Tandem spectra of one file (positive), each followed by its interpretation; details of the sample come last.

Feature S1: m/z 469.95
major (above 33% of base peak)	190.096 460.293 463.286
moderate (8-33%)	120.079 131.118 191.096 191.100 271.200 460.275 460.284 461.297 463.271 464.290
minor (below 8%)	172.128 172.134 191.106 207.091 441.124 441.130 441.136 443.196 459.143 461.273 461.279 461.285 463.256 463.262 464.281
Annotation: By mass alone: 172.134 C9H18NO2+, 131.118 C6H15N2O+. Retention 1075 s.

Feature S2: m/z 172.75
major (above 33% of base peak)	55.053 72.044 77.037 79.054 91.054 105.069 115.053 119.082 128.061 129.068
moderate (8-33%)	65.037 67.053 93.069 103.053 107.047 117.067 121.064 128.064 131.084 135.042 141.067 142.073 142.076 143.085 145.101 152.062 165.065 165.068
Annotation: Unassigned. Retention 1075 s.

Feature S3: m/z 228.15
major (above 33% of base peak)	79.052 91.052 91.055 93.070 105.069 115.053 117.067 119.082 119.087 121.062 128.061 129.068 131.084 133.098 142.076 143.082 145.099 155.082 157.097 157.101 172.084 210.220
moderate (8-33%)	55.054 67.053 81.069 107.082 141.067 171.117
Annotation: By mass alone: 171.117 C13H15+, 107.082 C3H11N2O2+, 93.070 C7H9+, 55.054 C4H7+. Retention 1075 s.

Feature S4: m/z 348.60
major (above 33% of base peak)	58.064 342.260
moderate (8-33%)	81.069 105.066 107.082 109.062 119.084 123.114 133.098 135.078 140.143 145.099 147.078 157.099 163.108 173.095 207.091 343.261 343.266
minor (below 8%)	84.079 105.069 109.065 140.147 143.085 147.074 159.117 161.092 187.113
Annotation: By mass alone: 140.143 C9H18N+, 107.082 C3H11N2O2+. Retention 1075 s.

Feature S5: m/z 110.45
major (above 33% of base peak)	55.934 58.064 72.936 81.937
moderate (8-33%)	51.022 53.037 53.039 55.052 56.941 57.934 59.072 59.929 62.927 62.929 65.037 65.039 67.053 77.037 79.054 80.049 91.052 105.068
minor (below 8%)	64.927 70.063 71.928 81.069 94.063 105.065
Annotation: No confident match or formula. Retention 1075 s.

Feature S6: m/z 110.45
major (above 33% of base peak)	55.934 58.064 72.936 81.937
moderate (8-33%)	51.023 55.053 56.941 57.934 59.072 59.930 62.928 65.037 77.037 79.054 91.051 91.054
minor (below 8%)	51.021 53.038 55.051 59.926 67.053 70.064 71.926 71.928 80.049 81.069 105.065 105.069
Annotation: No confident match or formula. Retention 1076 s.

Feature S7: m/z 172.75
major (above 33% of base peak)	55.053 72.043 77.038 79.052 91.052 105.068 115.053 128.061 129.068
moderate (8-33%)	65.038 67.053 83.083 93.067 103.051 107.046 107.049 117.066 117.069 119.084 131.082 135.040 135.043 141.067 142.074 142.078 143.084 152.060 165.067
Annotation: No annotation. Retention 1076 s.

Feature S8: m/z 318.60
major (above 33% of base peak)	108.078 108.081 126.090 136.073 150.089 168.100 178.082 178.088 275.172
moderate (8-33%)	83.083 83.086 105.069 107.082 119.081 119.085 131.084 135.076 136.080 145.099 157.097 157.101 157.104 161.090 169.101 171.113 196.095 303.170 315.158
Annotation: By mass alone: 108.081 C7H10N+, 107.082 C3H11N2O2+, 83.086 C6H11+. Retention 1075 s.

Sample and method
Organism listed for the study: Water
Study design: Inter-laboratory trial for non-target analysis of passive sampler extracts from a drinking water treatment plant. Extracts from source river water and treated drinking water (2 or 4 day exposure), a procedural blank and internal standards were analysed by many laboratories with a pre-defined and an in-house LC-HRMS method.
Material: river water passive sampler extract
Method: in-house method, reversed-phase LC-HRMS
